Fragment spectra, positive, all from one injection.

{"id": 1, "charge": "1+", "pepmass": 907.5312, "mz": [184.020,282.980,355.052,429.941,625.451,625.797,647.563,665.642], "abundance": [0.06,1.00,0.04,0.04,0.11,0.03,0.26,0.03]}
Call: Ion formula C47H81NaO13P+; adduct and structure open. This scan alone may not settle the call. Observed at 22.8 min.

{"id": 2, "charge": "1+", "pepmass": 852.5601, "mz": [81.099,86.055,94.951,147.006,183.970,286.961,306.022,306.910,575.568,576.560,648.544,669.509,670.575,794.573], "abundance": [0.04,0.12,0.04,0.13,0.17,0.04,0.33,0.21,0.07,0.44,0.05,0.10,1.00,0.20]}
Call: Ion formula C43H83NO13P+; adduct and structure open. This scan alone may not settle the call. Observed at 22.8 min.

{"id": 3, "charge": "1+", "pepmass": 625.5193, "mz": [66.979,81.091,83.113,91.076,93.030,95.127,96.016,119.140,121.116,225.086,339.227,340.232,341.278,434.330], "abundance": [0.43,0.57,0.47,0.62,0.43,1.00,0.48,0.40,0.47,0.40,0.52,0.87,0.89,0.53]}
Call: Ion formula C41H69O4+; adduct and structure open. This scan alone may not settle the call. Some main peaks are unassigned, so the spectrum may be mixed. Observed at 22.8 min.

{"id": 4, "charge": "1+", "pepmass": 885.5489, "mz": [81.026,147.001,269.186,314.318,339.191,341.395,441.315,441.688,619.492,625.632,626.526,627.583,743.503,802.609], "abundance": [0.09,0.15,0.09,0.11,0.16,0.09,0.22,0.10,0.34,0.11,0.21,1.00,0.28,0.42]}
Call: Ion formula C47H82O13P+; adduct and structure open. This scan alone may not settle the call. Observed at 22.8 min.

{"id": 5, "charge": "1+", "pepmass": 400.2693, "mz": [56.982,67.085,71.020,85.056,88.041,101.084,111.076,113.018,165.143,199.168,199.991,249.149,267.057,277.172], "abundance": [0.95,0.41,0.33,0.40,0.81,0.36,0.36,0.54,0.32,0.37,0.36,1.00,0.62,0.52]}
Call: Ion formula probably C21H38NO6+. Some main peaks are unassigned, so the spectrum may be mixed. Observed at 22.8 min.

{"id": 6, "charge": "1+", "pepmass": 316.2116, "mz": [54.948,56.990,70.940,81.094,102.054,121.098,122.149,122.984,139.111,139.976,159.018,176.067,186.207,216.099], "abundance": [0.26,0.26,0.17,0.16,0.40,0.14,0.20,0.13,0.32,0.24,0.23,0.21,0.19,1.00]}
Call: Ion formula probably C16H30NO5+. Observed at 22.8 min.

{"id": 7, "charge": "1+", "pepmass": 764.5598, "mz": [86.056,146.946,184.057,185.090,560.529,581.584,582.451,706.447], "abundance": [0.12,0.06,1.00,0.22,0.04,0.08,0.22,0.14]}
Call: Ion formula probably C44H79NO7P+. This scan alone may not settle the call. Observed at 22.8 min.

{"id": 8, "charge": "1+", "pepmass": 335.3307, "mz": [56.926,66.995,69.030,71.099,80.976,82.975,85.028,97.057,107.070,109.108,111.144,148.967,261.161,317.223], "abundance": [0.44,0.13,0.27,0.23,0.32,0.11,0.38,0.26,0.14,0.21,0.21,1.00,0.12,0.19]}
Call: Formula: undetermined. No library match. Observed at 22.8 min.

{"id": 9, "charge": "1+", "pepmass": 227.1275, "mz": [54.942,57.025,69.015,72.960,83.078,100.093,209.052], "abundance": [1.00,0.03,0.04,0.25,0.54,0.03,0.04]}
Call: Ion formula C12H19O4+; adduct and structure open. This scan alone may not settle the call. Some main peaks are unassigned, so the spectrum may be mixed. Observed at 22.8 min.

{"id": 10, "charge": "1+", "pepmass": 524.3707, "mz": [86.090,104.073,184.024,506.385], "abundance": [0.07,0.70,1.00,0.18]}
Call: Ion formula C26H55NO7P+; adduct and structure open. Observed at 22.8 min.

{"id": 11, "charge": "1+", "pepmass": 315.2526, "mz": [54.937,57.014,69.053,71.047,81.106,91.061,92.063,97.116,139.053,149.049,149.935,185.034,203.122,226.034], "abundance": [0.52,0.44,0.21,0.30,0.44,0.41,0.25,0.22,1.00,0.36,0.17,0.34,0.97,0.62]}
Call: Ion formula C18H35O4+; adduct and structure open. This scan alone may not settle the call. Some main peaks are unassigned, so the spectrum may be mixed. Observed at 22.8 min.

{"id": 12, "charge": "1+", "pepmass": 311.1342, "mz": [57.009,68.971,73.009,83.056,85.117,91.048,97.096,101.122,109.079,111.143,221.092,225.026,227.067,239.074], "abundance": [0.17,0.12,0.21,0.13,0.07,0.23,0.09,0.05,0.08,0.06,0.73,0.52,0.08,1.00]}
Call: Likely siloxane background ion. This scan alone may not settle the call. Observed at 22.8 min.

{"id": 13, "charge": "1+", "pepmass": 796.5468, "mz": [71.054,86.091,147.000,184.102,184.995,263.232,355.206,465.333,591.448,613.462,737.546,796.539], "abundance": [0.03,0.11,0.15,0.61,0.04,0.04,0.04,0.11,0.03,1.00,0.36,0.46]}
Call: Ion formula probably C42H80NNaO9P+. This scan alone may not settle the call. Observed at 22.8 min.

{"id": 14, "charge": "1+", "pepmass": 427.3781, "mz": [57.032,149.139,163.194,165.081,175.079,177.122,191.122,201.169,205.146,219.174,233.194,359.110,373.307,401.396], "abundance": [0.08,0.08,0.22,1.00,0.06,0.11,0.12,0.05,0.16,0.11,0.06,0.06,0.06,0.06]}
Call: Ion formula probably C26H51O4+. This scan alone may not settle the call. Some main peaks are unassigned, so the spectrum may be mixed. Observed at 22.8 min.

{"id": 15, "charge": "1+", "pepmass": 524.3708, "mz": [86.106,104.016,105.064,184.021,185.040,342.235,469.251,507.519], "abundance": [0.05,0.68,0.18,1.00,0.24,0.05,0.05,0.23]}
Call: Ion formula C26H55NO7P+; adduct and structure open. This scan alone may not settle the call. Some main peaks are unassigned, so the spectrum may be mixed. Observed at 22.8 min.

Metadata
Source: Homo sapiens
Instrument: Orbitrap Eclipse
Method: MS/MS in quadrupole linear ion trap
Material: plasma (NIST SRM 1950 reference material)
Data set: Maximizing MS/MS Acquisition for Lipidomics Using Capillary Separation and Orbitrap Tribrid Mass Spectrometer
